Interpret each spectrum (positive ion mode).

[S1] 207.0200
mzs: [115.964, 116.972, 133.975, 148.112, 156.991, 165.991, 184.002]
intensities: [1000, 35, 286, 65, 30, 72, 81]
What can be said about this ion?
Reads as inorganic or metal-containing ion. This scan alone may not settle the call. Estimated probability 0.78. Retention time: 577 s.

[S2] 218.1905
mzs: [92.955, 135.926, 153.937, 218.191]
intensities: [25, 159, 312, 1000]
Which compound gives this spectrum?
Best ion formula, uncertain: C15H24N+. This scan alone may not settle the call. Retention time: 578 s.

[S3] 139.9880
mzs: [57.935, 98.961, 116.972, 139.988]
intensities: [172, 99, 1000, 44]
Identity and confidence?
Reads as inorganic or metal-containing ion. Estimated probability 0.80. Retention time: 579 s.

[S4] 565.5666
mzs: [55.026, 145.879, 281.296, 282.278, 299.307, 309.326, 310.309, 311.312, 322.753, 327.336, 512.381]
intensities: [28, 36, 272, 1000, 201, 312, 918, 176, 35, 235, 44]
annotation: [null, null, "C18H37N2+", "C18H36NO+", "C18H39N2O+", "C20H41N2+", null, null, null, null, null]
What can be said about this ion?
Likely N-[2-(hexadecanoylamino)ethyl]octadecanamide, CCCCCCCCCCCCCCCCCC(=O)NCCNC(=O)CCCCCCCCCCCCCCC or a close isomer (C36H72N2O2, [M+H]+). Class: Fatty Acyls. Estimated probability 0.73. Retention time: 585 s.
Structure candidates for C36H72N2O2 [M+H]+, most likely first: N-[2-(hexadecanoylamino)ethyl]octadecanamide, CCCCCCCCCCCCCCCCCC(=O)NCCNC(=O)CCCCCCCCCCCCCCC: 0.73; something else: 0.27

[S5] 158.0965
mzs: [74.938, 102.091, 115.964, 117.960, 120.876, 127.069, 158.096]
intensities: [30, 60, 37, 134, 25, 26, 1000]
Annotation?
Reads as inorganic or metal-containing ion. This scan alone may not settle the call. Estimated probability 0.78. Retention time: 586 s.

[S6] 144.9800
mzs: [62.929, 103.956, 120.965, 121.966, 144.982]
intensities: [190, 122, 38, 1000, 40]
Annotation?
Reads as inorganic or metal-containing ion. This scan alone may not settle the call. Estimated probability 0.78. Retention time: 587 s.

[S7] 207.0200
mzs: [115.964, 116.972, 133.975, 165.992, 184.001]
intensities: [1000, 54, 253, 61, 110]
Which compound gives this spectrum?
Reads as inorganic or metal-containing ion. This scan alone may not settle the call. Estimated probability 0.78. Retention time: 588 s.

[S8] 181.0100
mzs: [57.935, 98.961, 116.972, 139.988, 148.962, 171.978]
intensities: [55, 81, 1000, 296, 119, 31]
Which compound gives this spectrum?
Reads as inorganic or metal-containing ion. Estimated probability 0.80. Retention time: 589 s.

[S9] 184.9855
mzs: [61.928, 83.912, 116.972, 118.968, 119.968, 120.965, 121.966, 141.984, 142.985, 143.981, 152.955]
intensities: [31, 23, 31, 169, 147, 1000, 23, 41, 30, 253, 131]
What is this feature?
Reads as inorganic or metal-containing ion. Estimated probability 0.80. Retention time: 596 s.

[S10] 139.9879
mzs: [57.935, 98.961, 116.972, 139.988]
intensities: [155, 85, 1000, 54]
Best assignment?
Reads as inorganic or metal-containing ion. Estimated probability 0.80. Retention time: 599 s.

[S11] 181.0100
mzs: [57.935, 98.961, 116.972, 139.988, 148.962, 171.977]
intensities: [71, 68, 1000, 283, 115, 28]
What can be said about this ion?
Reads as inorganic or metal-containing ion. Estimated probability 0.80. Retention time: 600 s.

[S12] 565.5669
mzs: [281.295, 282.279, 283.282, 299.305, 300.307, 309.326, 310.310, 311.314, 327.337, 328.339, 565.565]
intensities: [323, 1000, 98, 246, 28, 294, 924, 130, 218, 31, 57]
annotation: ["C18H37N2+", "C18H36NO+", null, "C18H39N2O+", null, "C20H41N2+", "C20H40NO+", null, "C20H43N2O+", null, "C36H73N2O2+ (precursor)"]
Which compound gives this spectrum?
Likely N-[2-(hexadecanoylamino)ethyl]octadecanamide, CCCCCCCCCCCCCCCCCC(=O)NCCNC(=O)CCCCCCCCCCCCCCC or a close isomer (C36H72N2O2, [M+H]+). Class: Fatty Acyls. Estimated probability 0.73. Retention time: 605 s.
Structure candidates for C36H72N2O2 [M+H]+, most likely first: N-[2-(hexadecanoylamino)ethyl]octadecanamide, CCCCCCCCCCCCCCCCCC(=O)NCCNC(=O)CCCCCCCCCCCCCCC: 0.73; something else: 0.27

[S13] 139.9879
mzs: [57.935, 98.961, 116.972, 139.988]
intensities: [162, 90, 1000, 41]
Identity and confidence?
Reads as inorganic or metal-containing ion. Estimated probability 0.80. Retention time: 610 s.

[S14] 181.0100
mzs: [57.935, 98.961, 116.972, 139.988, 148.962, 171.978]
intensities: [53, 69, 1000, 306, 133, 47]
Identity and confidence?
Reads as inorganic or metal-containing ion. Estimated probability 0.80. Retention time: 610 s.

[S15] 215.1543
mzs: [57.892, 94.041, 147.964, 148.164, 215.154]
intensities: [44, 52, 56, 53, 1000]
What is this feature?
Best ion formula, uncertain: C14H19N2+. Retention time: 611 s.

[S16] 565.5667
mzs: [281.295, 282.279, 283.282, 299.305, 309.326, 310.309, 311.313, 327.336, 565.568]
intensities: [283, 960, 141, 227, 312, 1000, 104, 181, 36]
annotation: ["C18H37N2+", "C18H36NO+", null, "C18H39N2O+", "C20H41N2+", null, null, "C20H43N2O+", "C36H73N2O2+ (precursor)"]
Which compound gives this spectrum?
Ion formula C36H73N2O2+; adduct and structure open. Class: Fatty Acyls. Estimated probability 1.00. Retention time: 615 s.

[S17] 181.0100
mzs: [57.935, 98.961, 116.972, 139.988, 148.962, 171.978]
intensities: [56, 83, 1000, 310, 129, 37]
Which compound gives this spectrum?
Reads as inorganic or metal-containing ion. Estimated probability 0.80. Retention time: 620 s.

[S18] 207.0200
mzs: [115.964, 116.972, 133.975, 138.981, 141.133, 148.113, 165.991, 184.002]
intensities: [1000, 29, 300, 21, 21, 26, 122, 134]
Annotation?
Reads as inorganic or metal-containing ion. This scan alone may not settle the call. Estimated probability 0.78. Retention time: 632 s.

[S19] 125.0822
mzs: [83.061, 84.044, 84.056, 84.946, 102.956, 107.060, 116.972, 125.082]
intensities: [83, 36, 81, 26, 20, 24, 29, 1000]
annotation: ["C4H7N2+ (CH2N2 lost)", null, "C3H6N3+ (C2H3N lost)", null, null, null, null, "C5H9N4+ (precursor)"]
Which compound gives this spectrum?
Best ion formula, uncertain: C5H9N4+. Estimated probability 0.88. Retention time: 639 s.

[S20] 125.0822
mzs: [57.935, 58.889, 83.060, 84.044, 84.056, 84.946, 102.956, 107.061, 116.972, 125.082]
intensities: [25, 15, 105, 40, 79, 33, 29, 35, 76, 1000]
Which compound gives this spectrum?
Best ion formula, uncertain: C5H9N4+. Retention time: 649 s.

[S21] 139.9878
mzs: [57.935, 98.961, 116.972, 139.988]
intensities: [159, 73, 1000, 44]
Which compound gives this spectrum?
Reads as inorganic or metal-containing ion. Estimated probability 0.80. Retention time: 652 s.

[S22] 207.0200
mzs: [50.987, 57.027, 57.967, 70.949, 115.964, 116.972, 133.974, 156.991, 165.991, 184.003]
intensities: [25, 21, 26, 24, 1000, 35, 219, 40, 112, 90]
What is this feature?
Reads as inorganic or metal-containing ion. This scan alone may not settle the call. Estimated probability 0.78. Retention time: 653 s.

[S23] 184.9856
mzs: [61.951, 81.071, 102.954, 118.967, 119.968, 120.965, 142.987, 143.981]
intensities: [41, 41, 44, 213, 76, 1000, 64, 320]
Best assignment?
Reads as inorganic or metal-containing ion. Estimated probability 0.80. Retention time: 658 s.

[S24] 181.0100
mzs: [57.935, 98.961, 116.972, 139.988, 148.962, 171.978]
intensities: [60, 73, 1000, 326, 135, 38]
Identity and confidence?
Reads as inorganic or metal-containing ion. Estimated probability 0.80. Retention time: 662 s.

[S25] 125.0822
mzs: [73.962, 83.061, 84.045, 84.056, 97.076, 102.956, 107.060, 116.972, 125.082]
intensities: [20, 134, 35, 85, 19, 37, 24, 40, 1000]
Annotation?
Low-mass fragments fit 97.076 C5H9N2+, 84.056 C3H6N3+, 84.045 C4H6NO+, 83.061 C4H7N2+. Commonly read as 84.045 (glutamate or glutamine fragment), though other structures fit. Retention time: 671 s.

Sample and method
Source: Rattus
Acquired on: Q Exactive
Preparation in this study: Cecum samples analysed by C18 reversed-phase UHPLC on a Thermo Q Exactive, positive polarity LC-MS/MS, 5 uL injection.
Material: cecum
Method: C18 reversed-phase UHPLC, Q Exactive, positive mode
Project: SEED - Rat Cecum
